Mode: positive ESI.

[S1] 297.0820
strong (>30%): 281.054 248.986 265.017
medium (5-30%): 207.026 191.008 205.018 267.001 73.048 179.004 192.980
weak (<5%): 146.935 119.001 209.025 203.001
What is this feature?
Reads as siloxane background ion. tR 29.9 min.

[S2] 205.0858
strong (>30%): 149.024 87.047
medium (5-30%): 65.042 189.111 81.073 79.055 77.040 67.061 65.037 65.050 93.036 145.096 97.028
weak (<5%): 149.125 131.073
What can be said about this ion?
Mass differences fit C4H8 to 149.024. Main product ions: 149.024 C8H5O3+, 79.055 C6H7+. Composition C12H13O3+; not identified further. Much of the strong signal is not assigned to this ion. tR 29.7 min.

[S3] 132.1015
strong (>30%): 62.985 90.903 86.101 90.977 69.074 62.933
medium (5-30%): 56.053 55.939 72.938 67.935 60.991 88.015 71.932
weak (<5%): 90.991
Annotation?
Composition C6H14NO2+; not identified further. Much of the strong signal is not assigned to this ion. tR 29.7 min.

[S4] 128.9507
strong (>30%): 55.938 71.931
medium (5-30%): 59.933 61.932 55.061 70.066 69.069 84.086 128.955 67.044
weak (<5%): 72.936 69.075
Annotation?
Reads as inorganic or metal-containing ion. tR 29.8 min.

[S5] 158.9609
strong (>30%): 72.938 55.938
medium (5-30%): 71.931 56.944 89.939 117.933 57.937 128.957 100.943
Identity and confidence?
Reads as inorganic or metal-containing ion. tR 29.6 min.

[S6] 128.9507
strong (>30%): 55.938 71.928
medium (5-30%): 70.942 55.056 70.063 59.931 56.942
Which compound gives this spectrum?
Reads as inorganic or metal-containing ion. tR 29.7 min.

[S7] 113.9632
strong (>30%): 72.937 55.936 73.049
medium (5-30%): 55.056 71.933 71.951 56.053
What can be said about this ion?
Reads as inorganic or metal-containing ion. tR 29.6 min.

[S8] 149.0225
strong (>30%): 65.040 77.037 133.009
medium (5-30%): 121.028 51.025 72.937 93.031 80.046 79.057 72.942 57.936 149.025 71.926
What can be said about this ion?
Mass differences fit CO to 121.028. Assigned ions: 121.028 C7H5O2+, 65.040 C5H5+. Composition C8H5O3+; not identified further. Much of the strong signal is not assigned to this ion. tR 29.6 min.

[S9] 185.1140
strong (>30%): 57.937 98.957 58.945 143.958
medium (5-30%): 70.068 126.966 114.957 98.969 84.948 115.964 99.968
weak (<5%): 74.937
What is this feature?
Reads as inorganic or metal-containing ion. tR 29.6 min.

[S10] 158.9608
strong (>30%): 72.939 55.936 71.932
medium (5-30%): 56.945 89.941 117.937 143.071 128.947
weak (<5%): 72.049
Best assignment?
Reads as inorganic or metal-containing ion. tR 29.7 min.

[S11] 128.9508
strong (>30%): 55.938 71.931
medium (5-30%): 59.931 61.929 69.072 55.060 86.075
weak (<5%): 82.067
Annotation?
Reads as inorganic or metal-containing ion. tR 29.7 min.

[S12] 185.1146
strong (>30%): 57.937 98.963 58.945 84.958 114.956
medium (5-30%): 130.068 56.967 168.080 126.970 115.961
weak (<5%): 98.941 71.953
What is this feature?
Reads as inorganic or metal-containing ion. tR 29.7 min.

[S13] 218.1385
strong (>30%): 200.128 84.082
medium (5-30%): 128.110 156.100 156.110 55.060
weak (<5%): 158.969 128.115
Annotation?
Mass differences fit H2O to 200.128. Ion formula probably C10H20NO4+. Another ion of the same compound would help confirm this. tR 29.7 min.

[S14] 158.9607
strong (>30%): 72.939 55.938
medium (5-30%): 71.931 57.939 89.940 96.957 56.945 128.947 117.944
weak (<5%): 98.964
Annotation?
Reads as inorganic or metal-containing ion. tR 29.7 min.

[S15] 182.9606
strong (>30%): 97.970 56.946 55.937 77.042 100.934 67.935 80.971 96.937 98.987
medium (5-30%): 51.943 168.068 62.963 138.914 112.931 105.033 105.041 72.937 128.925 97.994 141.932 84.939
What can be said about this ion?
Reads as inorganic or metal-containing ion. tR 29.8 min.

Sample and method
Source given for the study: vinegar
Mass spectrometer: Agilent 5977B,  TripleTOF5600
Material: commercial vinegar
Title: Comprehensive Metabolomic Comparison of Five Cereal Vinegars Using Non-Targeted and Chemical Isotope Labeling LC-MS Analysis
